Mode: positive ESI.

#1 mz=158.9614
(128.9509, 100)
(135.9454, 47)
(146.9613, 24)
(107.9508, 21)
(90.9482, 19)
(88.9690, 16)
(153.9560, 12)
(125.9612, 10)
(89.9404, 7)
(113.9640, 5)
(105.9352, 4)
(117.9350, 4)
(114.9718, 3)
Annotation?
Likely inorganic or metal-containing ion. Confidence 0.80. tR 0.3 min.

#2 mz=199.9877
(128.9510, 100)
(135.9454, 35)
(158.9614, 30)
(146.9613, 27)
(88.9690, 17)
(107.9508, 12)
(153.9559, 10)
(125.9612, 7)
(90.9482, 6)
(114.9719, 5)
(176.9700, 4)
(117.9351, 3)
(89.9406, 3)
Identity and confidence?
Likely inorganic or metal-containing ion. Confidence 0.80. tR 0.3 min.

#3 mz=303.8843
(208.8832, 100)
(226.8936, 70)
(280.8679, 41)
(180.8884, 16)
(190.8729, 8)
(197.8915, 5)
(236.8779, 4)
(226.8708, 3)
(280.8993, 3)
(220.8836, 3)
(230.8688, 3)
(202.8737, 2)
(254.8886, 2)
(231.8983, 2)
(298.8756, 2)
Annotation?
Likely inorganic or metal-containing ion. Confidence 0.80. tR 0.5 min.

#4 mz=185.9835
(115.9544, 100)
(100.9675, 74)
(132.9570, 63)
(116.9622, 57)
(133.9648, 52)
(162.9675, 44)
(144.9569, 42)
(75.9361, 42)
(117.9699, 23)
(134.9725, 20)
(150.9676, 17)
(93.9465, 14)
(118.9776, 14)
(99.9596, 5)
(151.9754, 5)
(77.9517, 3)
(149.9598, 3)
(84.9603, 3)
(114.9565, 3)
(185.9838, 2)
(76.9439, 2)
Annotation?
Likely inorganic or metal-containing ion. Confidence 0.80. tR 0.5 min.

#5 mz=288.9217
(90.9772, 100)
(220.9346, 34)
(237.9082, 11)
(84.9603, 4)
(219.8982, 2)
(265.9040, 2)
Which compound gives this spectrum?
Likely inorganic or metal-containing ion. Confidence 0.80. tR 0.5 min.

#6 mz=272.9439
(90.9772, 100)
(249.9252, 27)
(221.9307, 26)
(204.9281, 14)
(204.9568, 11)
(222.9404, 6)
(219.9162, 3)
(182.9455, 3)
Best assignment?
Likely inorganic or metal-containing ion. Confidence 0.80. tR 0.5 min.

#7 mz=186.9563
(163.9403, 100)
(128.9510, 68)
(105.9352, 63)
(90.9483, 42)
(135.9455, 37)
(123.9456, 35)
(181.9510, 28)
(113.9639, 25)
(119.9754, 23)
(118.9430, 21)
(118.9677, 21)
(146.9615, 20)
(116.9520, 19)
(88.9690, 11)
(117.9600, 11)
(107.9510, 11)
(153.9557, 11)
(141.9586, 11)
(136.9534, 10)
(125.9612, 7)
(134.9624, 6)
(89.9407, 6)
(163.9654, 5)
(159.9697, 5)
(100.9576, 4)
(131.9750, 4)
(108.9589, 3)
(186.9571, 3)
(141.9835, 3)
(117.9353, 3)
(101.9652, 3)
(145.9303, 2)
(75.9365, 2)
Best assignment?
Likely inorganic or metal-containing ion. Confidence 0.80. tR 0.6 min.

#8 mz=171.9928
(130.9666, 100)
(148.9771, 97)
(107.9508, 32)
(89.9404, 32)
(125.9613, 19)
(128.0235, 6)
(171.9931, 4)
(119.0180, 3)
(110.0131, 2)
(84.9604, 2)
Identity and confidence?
Likely inorganic or metal-containing ion. Confidence 0.80. tR 0.6 min.

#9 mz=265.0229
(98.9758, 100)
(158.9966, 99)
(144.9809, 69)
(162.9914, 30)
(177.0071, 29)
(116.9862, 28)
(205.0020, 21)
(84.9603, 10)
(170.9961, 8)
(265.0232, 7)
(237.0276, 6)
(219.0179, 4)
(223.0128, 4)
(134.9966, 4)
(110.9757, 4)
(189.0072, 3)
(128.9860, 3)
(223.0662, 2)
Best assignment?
Reads as calcium adduct ion (CaC7H13O8+). Confidence 0.92. tR 0.6 min.

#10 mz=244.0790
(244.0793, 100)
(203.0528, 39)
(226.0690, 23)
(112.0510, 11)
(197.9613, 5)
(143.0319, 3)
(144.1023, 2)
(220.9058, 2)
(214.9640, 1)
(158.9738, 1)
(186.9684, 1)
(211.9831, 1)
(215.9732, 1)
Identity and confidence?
Ion C8H15NNaO6+, likely [M+Na]+ of C8H15NO6; structure open. Confidence 0.79. tR 0.6 min.
Ranked candidates for C8H15NO6 [M+Na]+: N#CCC(O)C(O)C(O)C(O)C(O)CO (in silico) 14%; none of these 86%

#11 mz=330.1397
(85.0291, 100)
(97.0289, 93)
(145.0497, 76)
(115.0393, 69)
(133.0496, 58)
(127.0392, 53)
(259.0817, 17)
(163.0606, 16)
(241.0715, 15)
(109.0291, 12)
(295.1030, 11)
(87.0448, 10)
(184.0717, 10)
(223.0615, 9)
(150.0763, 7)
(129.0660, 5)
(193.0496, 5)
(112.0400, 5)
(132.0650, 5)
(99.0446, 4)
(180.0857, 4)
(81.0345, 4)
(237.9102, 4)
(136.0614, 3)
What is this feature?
Ion C11H24NO10+, likely [M+NH4]+ of C11H20O10; structure open. This scan alone may not settle the call. Confidence 0.89. tR 0.6 min.

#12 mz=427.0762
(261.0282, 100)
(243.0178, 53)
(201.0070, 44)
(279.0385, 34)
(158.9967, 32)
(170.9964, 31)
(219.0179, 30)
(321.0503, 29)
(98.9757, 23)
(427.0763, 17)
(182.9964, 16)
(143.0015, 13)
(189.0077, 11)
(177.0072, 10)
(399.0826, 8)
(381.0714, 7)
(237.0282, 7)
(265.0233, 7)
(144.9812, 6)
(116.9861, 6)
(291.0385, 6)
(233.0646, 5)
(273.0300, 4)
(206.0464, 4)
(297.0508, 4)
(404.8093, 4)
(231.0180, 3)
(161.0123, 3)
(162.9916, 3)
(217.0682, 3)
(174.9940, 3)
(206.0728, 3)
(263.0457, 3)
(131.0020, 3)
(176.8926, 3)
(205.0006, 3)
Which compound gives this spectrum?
Likely metal adduct ion. Confidence 0.58. tR 0.6 min.

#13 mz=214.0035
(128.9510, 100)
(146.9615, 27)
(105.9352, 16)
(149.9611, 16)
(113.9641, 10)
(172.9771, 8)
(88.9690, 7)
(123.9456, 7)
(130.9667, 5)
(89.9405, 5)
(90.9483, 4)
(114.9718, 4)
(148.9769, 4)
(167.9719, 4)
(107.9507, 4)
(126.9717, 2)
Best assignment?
Likely inorganic or metal-containing ion. Confidence 0.80. tR 0.7 min.

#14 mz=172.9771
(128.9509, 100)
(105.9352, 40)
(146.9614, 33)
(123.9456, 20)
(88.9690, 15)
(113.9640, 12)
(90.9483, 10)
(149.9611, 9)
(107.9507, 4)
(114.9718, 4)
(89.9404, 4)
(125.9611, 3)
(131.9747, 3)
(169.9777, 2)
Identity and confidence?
Likely inorganic or metal-containing ion. Confidence 0.80. tR 0.7 min.

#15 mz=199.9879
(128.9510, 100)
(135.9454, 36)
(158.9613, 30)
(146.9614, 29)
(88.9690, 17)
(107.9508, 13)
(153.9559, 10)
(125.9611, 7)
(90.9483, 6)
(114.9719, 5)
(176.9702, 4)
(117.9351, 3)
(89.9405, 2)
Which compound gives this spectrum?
Likely inorganic or metal-containing ion. Confidence 0.80. tR 1.0 min.

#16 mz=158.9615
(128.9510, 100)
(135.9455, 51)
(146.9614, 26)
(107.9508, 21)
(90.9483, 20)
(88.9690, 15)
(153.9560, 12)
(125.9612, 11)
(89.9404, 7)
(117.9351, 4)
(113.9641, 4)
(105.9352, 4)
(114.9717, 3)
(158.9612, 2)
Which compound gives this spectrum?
Likely inorganic or metal-containing ion. Confidence 0.80. tR 1.1 min.

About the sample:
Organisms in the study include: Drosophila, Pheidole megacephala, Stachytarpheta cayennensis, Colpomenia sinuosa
Acquired on: Q Exactive
Method: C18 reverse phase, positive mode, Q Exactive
Extract: methanol-water (7:3)
Latitude and longitude as deposited: 21.62 N, 158.01 W
Title: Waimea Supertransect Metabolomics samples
